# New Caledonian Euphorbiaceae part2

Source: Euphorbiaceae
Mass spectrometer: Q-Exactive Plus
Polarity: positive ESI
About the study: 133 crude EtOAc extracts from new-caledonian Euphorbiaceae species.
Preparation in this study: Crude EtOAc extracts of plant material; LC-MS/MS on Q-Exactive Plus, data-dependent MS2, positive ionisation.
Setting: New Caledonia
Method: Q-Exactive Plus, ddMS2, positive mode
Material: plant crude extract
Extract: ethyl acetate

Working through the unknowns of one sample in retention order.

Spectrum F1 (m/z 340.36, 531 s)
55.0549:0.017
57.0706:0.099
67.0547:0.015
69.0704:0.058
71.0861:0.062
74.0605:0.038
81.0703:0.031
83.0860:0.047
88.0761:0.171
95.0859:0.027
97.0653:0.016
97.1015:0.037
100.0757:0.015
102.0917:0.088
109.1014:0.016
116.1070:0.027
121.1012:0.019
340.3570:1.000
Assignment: Low-mass fragments fit 109.1014 C8H13+, 102.0917 C5H12NO+, 97.1015 C7H13+, 97.0653 C6H9O+, 95.0859 C7H11+, 88.0761 C4H10NO+, 83.0860 C6H11+, 81.0703 C6H9+, 74.0605 C3H8NO+, 71.0861 C5H11+, 69.0704 C5H9+, 67.0547 C5H7+, 57.0706 C4H9+, 55.0549 C4H7+.

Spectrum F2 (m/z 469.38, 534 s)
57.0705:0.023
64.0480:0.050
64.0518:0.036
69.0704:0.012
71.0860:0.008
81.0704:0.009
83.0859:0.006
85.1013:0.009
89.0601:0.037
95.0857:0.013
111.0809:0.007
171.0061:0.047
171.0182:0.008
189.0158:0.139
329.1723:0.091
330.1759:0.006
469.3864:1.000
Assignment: Low-mass fragments fit 111.0809 C7H11O+, 95.0857 C7H11+, 89.0601 C4H9O2+, 85.1013 C6H13+, 81.0704 C6H9+, 71.0860 C5H11+, 69.0704 C5H9+, 57.0705 C4H9+. Often a marker: 89.0601 (polyethylene glycol unit); isomers are possible.

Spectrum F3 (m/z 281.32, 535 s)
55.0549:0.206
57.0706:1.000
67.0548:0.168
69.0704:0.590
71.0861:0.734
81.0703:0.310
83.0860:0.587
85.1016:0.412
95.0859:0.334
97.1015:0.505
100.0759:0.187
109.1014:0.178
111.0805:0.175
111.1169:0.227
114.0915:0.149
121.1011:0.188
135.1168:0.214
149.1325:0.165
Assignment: Low-mass fragments fit 111.1169 C8H15+, 97.1015 C7H13+, 85.1016 C6H13+, 83.0860 C6H11+, 81.0703 C6H9+, 71.0861 C5H11+, 69.0704 C5H9+, 67.0548 C5H7+, 57.0706 C4H9+, 55.0549 C4H7+.

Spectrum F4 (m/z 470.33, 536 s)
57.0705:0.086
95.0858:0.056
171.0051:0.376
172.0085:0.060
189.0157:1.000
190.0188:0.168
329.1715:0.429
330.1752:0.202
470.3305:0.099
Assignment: Low-mass fragments fit 95.0858 C7H11+, 57.0705 C4H9+.

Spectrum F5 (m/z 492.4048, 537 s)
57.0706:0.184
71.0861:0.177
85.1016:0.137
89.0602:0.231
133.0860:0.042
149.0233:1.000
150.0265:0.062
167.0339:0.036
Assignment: Low-mass fragments fit 89.0602 C4H9O2+, 85.1016 C6H13+, 71.0861 C5H11+, 57.0706 C4H9+. Often a marker: 89.0602 (polyethylene glycol unit); isomers are possible.

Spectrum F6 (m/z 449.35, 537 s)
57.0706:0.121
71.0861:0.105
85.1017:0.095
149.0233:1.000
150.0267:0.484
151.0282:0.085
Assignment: Low-mass fragments fit 85.1017 C6H13+, 71.0861 C5H11+, 57.0706 C4H9+.

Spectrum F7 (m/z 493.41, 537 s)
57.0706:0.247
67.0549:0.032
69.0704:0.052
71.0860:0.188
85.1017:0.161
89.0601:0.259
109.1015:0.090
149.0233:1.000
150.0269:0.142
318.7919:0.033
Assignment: Tentative composition C30H54NO4+. The selected precursor is its M+1 isotope peak.

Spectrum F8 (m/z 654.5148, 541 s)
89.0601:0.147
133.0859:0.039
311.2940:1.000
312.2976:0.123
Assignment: Low-mass fragments fit 89.0601 C4H9O2+.

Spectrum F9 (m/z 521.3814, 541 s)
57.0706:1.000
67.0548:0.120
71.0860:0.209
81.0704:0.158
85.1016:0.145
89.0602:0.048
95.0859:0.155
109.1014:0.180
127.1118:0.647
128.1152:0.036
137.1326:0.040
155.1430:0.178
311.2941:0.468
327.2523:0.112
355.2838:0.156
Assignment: Low-mass fragments fit 109.1014 C8H13+, 95.0859 C7H11+, 85.1016 C6H13+, 81.0704 C6H9+, 71.0860 C5H11+, 67.0548 C5H7+, 57.0706 C4H9+.

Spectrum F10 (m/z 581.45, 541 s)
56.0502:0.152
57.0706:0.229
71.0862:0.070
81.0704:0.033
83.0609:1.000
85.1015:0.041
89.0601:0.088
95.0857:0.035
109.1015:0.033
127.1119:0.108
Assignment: Low-mass fragments fit 127.1119 C8H15O+, 89.0601 C4H9O2+, 83.0609 C4H7N2+, 71.0862 C5H11+, 57.0706 C4H9+, 56.0502 C3H6N+.

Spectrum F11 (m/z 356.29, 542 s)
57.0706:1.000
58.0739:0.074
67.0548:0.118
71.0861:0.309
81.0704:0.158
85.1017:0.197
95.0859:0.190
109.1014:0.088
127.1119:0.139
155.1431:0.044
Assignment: Low-mass fragments fit 109.1014 C8H13+, 95.0859 C7H11+, 85.1017 C6H13+, 81.0704 C6H9+, 71.0861 C5H11+, 67.0548 C5H7+, 57.0706 C4H9+.

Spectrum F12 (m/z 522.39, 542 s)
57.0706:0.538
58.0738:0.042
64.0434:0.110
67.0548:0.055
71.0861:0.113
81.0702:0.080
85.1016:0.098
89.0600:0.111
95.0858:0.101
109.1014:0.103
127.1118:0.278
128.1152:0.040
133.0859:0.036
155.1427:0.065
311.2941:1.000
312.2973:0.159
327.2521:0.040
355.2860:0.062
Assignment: Low-mass fragments fit 109.1014 C8H13+, 95.0858 C7H11+, 89.0600 C4H9O2+, 85.1016 C6H13+, 81.0702 C6H9+, 71.0861 C5H11+, 67.0548 C5H7+, 57.0706 C4H9+.

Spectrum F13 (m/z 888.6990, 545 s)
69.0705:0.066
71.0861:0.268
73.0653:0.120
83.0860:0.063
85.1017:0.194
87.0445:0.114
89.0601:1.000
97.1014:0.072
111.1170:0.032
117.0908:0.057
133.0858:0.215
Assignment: Low-mass fragments fit 97.1014 C7H13+, 89.0601 C4H9O2+, 87.0445 C4H7O2+, 85.1017 C6H13+, 83.0860 C6H11+, 73.0653 C4H9O+, 71.0861 C5H11+, 69.0705 C5H9+. Often a marker: 89.0601 (polyethylene glycol unit); isomers are possible.

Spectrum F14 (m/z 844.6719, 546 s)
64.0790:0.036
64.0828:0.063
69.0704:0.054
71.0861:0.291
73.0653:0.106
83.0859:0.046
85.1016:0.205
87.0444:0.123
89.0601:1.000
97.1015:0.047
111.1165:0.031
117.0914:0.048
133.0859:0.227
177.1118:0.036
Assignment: Low-mass fragments fit 89.0601 C4H9O2+, 87.0444 C4H7O2+, 85.1016 C6H13+, 73.0653 C4H9O+, 71.0861 C5H11+, 69.0704 C5H9+. Often a marker: 89.0601 (polyethylene glycol unit); isomers are possible.

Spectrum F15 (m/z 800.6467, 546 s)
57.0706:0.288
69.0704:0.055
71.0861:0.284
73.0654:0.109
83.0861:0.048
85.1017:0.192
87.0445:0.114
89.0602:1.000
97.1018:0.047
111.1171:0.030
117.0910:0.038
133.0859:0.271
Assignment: Low-mass fragments fit 89.0602 C4H9O2+, 87.0445 C4H7O2+, 85.1017 C6H13+, 73.0654 C4H9O+, 71.0861 C5H11+, 69.0704 C5H9+, 57.0706 C4H9+. Often a marker: 89.0602 (polyethylene glycol unit); isomers are possible.

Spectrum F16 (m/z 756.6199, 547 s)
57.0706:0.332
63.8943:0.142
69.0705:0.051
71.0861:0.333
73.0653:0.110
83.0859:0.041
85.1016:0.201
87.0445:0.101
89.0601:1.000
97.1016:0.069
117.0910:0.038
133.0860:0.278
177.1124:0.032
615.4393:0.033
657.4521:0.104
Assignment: Low-mass fragments fit 97.1016 C7H13+, 89.0601 C4H9O2+, 87.0445 C4H7O2+, 85.1016 C6H13+, 73.0653 C4H9O+, 71.0861 C5H11+, 69.0705 C5H9+, 57.0706 C4H9+. Often a marker: 89.0601 (polyethylene glycol unit); isomers are possible.

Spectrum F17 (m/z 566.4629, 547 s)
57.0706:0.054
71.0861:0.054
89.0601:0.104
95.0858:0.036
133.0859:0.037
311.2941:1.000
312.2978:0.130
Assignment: Low-mass fragments fit 89.0601 C4H9O2+, 71.0861 C5H11+, 57.0706 C4H9+.

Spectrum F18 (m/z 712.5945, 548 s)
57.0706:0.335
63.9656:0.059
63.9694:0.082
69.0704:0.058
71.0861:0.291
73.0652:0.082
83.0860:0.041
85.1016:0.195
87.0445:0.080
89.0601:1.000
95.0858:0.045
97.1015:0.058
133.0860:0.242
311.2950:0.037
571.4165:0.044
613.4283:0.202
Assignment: Low-mass fragments fit 97.1015 C7H13+, 89.0601 C4H9O2+, 87.0445 C4H7O2+, 85.1016 C6H13+, 73.0652 C4H9O+, 71.0861 C5H11+, 69.0704 C5H9+, 57.0706 C4H9+. Often a marker: 89.0601 (polyethylene glycol unit); isomers are possible.

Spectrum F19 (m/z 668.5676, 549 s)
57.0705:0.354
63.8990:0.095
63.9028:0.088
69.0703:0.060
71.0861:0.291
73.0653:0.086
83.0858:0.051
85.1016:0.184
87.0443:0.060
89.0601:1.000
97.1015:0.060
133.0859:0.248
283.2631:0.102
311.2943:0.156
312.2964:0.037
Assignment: Low-mass fragments fit 97.1015 C7H13+, 89.0601 C4H9O2+, 87.0443 C4H7O2+, 85.1016 C6H13+, 83.0858 C6H11+, 73.0653 C4H9O+, 71.0861 C5H11+, 69.0703 C5H9+, 57.0705 C4H9+. Often a marker: 89.0601 (polyethylene glycol unit); isomers are possible.

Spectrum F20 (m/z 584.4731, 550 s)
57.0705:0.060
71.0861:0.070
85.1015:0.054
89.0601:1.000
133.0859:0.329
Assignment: Low-mass fragments fit 89.0601 C4H9O2+, 85.1015 C6H13+, 71.0861 C5H11+, 57.0705 C4H9+. Often a marker: 89.0601 (polyethylene glycol unit); isomers are possible.

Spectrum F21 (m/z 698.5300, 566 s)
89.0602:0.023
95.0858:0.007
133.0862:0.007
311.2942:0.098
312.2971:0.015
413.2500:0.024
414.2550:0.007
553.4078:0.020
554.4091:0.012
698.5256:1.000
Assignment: Low-mass fragments fit 95.0858 C7H11+, 89.0602 C4H9O2+. Often a marker: 89.0602 (polyethylene glycol unit); isomers are possible.

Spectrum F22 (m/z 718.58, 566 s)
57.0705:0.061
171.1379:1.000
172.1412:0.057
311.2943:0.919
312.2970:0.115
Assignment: Low-mass fragments fit 57.0705 C4H9+.

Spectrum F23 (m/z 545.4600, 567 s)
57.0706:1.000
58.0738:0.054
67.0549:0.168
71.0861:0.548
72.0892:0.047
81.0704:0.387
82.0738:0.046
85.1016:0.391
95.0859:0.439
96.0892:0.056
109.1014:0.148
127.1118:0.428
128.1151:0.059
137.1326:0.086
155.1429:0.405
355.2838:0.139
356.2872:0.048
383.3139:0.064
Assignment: Tentative composition C31H62NO6+.

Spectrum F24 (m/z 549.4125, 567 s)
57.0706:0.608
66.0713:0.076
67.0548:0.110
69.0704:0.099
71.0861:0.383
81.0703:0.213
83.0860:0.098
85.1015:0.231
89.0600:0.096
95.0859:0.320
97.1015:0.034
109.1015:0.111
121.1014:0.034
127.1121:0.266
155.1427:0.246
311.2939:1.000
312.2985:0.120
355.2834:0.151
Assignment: Low-mass fragments fit 127.1121 C8H15O+, 109.1015 C8H13+, 95.0859 C7H11+, 89.0600 C4H9O2+, 85.1015 C6H13+, 83.0860 C6H11+, 81.0703 C6H9+, 71.0861 C5H11+, 69.0704 C5H9+, 67.0548 C5H7+, 57.0706 C4H9+.

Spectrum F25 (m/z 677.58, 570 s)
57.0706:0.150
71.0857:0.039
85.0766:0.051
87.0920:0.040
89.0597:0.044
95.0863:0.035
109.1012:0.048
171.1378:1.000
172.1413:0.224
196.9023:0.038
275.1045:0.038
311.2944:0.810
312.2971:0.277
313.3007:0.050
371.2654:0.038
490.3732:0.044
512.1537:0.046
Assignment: Low-mass fragments fit 85.0766 C4H9N2+, 57.0706 C4H9+.
